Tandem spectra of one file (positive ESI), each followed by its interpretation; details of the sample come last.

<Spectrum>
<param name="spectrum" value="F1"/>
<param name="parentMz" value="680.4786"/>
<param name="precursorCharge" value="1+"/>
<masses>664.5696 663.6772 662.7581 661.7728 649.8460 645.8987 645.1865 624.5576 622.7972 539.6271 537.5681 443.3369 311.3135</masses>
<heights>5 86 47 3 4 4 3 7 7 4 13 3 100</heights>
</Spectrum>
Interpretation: The ion is C42H67NO4P+. This ion alone may not settle the call. Much of the strong signal is not assigned to this ion. Observed at 3638 s.

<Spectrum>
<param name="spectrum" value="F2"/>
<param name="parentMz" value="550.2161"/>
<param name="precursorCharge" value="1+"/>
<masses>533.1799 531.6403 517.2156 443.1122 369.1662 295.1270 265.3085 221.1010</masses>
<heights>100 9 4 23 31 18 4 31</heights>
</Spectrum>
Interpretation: Reads as siloxane background ion. A better scan would help confirm this. Estimated probability 0.93. Observed at 3573 s.

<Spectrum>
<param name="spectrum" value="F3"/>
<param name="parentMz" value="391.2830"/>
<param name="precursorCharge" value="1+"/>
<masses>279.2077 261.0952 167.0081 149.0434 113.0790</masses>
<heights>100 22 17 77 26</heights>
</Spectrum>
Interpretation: Reads as siloxane background ion. Estimated probability 0.95. Observed at 3635 s.

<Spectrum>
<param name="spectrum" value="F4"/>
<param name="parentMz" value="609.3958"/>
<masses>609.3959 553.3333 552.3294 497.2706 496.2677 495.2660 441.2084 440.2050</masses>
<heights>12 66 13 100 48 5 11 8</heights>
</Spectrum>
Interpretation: Precursor loses C4H8 to 553.3333. Tentative composition C38H56O4P+. What was isolated is the M+2 isotope of that ion. Observed at 3584 s.

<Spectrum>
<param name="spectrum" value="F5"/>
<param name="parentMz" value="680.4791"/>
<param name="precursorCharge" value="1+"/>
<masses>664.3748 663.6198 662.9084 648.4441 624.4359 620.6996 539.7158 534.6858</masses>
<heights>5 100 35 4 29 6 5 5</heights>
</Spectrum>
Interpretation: Tentative composition C42H67NO4P+. This ion alone may not settle the call. Much of the strong signal is not assigned to this ion. Observed at 3572 s.

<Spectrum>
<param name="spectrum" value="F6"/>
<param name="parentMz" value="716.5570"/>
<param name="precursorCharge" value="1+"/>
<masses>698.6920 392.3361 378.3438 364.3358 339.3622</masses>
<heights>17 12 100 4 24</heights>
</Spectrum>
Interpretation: The ion is C40H79NO7P+. A better scan would help confirm this. Observed at 3618 s.

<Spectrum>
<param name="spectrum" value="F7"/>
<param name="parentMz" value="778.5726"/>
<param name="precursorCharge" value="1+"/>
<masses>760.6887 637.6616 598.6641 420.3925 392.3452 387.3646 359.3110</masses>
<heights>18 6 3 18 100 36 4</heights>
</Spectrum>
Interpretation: The ion is C45H81NO7P+. A better scan would help confirm this. Estimated probability 0.98. Observed at 3646 s.

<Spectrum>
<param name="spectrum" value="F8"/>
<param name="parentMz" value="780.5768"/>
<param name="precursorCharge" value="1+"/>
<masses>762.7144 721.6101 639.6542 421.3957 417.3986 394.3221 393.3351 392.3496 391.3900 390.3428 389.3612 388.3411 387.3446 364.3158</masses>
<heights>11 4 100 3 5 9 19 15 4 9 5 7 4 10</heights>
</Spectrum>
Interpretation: Tentative composition C45H81NO7P+. What was isolated is the M+2 isotope of that ion. Observed at 3643 s.

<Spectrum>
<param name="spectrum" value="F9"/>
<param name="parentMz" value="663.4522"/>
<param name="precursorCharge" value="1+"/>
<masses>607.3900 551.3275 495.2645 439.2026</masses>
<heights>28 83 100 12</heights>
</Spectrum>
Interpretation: Precursor loses C4H8 to 607.3900. Main product ions: 607.3900 C38H56O4P+, 551.3275 C34H48O4P+, 495.2645 C30H40O4P+. [M+H]+ of C42H63O4P; probably Tris(2,4-di-tert-butylphenyl)phosphate, CC(C)(C)c1ccc(OP(=O)(Oc2ccc(C(C)(C)C)cc2C(C)(C)C)Oc2ccc(C(C)(C)C)cc2C(C)(C)C)c(C(C)(C)C)c1 or a near isomer. Estimated probability 0.75. Observed at 3571 s.
Structure candidates for C42H63O4P [M+H]+, most likely first: Tris(2,4-di-tert-butylphenyl)phosphate, CC(C)(C)c1ccc(OP(=O)(Oc2ccc(C(C)(C)C)cc2C(C)(C)C)Oc2ccc(C(C)(C)C)cc2C(C)(C)C)c(C(C)(C)C)c1: 0.40 | tris(3,5-ditert-butylphenyl) phosphate, CC(C)(C)c1cc(OP(=O)(Oc2cc(C(C)(C)C)cc(C(C)(C)C)c2)Oc2cc(C(C)(C)C)cc(C(C)(C)C)c2)cc(C(C)(C)C)c1: 0.04 | not listed: 0.56

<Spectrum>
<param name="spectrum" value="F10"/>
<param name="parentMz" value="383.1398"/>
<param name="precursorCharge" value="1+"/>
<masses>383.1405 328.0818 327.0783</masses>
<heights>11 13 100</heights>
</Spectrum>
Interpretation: Precursor loses C4H8 to 327.0783. [M+H]+ of C22H23O4P; a weak lead is (2-tert-butylphenyl) diphenyl phosphate, CC(C)(C)c1ccccc1OP(=O)(Oc1ccccc1)Oc1ccccc1 or something close to it. Estimated probability 0.51. Observed at 3593 s.
Structure candidates for C22H23O4P [M+H]+, most likely first: (2-tert-butylphenyl) diphenyl phosphate, CC(C)(C)c1ccccc1OP(=O)(Oc1ccccc1)Oc1ccccc1: 0.21 | (4-tert-butylphenyl) diphenyl phosphate, CC(C)(C)c1ccc(OP(=O)(Oc2ccccc2)Oc2ccccc2)cc1: 0.21 | not listed: 0.58

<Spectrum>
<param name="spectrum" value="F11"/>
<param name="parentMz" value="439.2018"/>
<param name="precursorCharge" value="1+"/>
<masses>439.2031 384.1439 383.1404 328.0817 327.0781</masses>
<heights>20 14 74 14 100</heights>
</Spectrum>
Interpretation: Precursor loses C4H8 to 383.1404. C26H32O4P+; most likely C26H31O4P as [M+H]+. No structure assigned. Estimated probability 0.78. Observed at 3584 s.
Structure candidates for C26H31O4P [M+H]+, most likely first: bis(4-tert-butylphenyl) phenyl phosphate, CC(C)(C)c1ccc(OP(=O)(Oc2ccccc2)Oc2ccc(C(C)(C)C)cc2)cc1: 0.30 | bis(2-tert-butylphenyl) phenyl phosphate, CC(C)(C)c1ccccc1OP(=O)(Oc1ccccc1)Oc1ccccc1C(C)(C)C: 0.12 | (2,4-ditert-butylphenyl) diphenyl phosphate, CC(C)(C)c1ccc(OP(=O)(Oc2ccccc2)Oc2ccccc2)c(C(C)(C)C)c1: 0.03 | not listed: 0.55

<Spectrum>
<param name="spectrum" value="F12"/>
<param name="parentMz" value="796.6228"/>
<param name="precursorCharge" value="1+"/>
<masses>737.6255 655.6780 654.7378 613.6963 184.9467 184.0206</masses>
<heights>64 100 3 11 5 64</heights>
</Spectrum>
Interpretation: Tentative composition C46H87NO7P+. Much of the strong signal is not assigned to this ion. Observed at 3560 s.

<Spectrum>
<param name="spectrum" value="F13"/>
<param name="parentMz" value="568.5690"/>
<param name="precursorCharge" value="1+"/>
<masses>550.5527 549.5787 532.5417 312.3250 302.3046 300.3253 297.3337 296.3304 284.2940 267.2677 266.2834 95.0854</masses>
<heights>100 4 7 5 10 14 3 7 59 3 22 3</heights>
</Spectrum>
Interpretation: Reads as inorganic or metal-containing ion. A better scan would help confirm this. Estimated probability 0.72. Observed at 3648 s.

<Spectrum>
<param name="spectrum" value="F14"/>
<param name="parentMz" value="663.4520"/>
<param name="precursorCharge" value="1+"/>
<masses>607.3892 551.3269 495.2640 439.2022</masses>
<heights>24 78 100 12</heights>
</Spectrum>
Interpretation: Precursor loses C4H8 to 607.3892. Fragments: 607.3892 C38H56O4P+, 551.3269 C34H48O4P+, 495.2640 C30H40O4P+. [M+H]+ of C42H63O4P; probably Tris(2,4-di-tert-butylphenyl)phosphate, CC(C)(C)c1ccc(OP(=O)(Oc2ccc(C(C)(C)C)cc2C(C)(C)C)Oc2ccc(C(C)(C)C)cc2C(C)(C)C)c(C(C)(C)C)c1 or a near isomer. Class: Organic phosphoric acids and derivatives. Estimated probability 0.75. Observed at 3637 s.
Structure candidates for C42H63O4P [M+H]+, most likely first: Tris(2,4-di-tert-butylphenyl)phosphate, CC(C)(C)c1ccc(OP(=O)(Oc2ccc(C(C)(C)C)cc2C(C)(C)C)Oc2ccc(C(C)(C)C)cc2C(C)(C)C)c(C(C)(C)C)c1: 0.40 | tris(3,5-ditert-butylphenyl) phosphate, CC(C)(C)c1cc(OP(=O)(Oc2cc(C(C)(C)C)cc(C(C)(C)C)c2)Oc2cc(C(C)(C)C)cc(C(C)(C)C)c2)cc(C(C)(C)C)c1: 0.04 | not listed: 0.56

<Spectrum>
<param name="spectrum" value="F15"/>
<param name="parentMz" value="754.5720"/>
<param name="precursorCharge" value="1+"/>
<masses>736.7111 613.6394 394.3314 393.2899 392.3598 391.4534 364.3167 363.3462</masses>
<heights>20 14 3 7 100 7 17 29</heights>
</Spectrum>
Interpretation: The ion is C43H81NO7P+. A better scan would help confirm this. Observed at 3646 s.

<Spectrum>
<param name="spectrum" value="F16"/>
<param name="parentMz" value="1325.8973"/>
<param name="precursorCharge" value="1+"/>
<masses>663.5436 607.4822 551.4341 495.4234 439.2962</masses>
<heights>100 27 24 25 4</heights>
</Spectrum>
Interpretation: Tentative composition C84H127O8P2+. This ion alone may not settle the call. Much of the strong signal is not assigned to this ion. Observed at 3580 s.

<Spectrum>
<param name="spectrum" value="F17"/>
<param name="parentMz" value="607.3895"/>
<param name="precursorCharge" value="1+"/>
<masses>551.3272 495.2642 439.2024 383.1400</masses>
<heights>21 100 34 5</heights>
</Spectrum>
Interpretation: Precursor loses C4H8 to 551.3272. C38H56O4P+; most likely C38H55O4P as [M+H]+. No structure assigned. Class: Organic phosphoric acids and derivatives. Estimated probability 0.88. Observed at 3575 s.
Structure candidates for C38H55O4P [M+H]+, most likely first: CC(C)(C)c1ccc(OP(=O)(Oc2ccc(C(C)(C)C)cc2C(C)(C)C)Oc2ccc(C(C)(C)C)cc2C(C)(C)C)cc1 (in silico): 0.16 | (2-tert-butylphenyl) bis(2,4-ditert-butylphenyl) phosphate, CC(C)(C)c1ccc(OP(=O)(Oc2ccccc2C(C)(C)C)Oc2ccc(C(C)(C)C)cc2C(C)(C)C)c(C(C)(C)C)c1: 0.04 | not listed: 0.80

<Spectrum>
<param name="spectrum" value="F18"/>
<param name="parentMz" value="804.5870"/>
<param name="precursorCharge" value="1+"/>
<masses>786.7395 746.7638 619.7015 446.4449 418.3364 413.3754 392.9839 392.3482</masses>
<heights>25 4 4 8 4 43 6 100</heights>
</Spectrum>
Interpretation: The ion is C47H83NO7P+. A better scan would help confirm this. Much of the strong signal is not assigned to this ion. Observed at 3652 s.

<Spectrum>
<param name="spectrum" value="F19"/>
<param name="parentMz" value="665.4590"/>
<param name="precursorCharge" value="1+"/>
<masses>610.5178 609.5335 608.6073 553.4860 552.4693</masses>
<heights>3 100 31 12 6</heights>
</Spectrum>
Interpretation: The ion is C42H64O4P+. What was isolated is the M+2 isotope of that ion. Observed at 3573 s.

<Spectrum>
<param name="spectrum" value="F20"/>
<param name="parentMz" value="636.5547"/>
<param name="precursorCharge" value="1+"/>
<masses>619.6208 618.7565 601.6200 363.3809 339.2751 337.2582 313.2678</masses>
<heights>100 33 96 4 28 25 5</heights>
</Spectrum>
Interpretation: Tentative composition C39H74NO5+. Observed at 3651 s.

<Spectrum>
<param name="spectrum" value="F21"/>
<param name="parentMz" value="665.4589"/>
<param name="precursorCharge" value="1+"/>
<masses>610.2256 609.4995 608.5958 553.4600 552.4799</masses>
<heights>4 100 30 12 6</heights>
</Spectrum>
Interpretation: Tentative composition C42H64O4P+. What was isolated is the M+2 isotope of that ion. Observed at 3638 s.

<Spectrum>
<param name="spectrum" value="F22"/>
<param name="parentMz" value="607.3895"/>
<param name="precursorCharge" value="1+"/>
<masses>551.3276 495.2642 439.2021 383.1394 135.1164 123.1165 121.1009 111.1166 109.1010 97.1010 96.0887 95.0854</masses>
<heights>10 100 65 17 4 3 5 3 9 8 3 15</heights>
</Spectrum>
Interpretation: Precursor loses C4H8 to 551.3276. C38H56O4P+; most likely C38H55O4P as [M+H]+. No structure assigned. Estimated probability 0.85. Observed at 3639 s.
Structure candidates for C38H55O4P [M+H]+, most likely first: CC(C)(C)c1ccc(OP(=O)(Oc2ccc(C(C)(C)C)cc2C(C)(C)C)Oc2ccc(C(C)(C)C)cc2C(C)(C)C)cc1 (in silico): 0.16 | (2-tert-butylphenyl) bis(2,4-ditert-butylphenyl) phosphate, CC(C)(C)c1ccc(OP(=O)(Oc2ccccc2C(C)(C)C)Oc2ccc(C(C)(C)C)cc2C(C)(C)C)c(C(C)(C)C)c1: 0.04 | not listed: 0.80

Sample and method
Species: Homo sapiens
Instrument: LTQ Orbitrap Velos
Sample metadata: treatment: icMERS-CoV infection; time: 36 h; material: primary lung fibroblasts; method: lipidomics LC-MS/MS, HSST3 column, positive mode
Study: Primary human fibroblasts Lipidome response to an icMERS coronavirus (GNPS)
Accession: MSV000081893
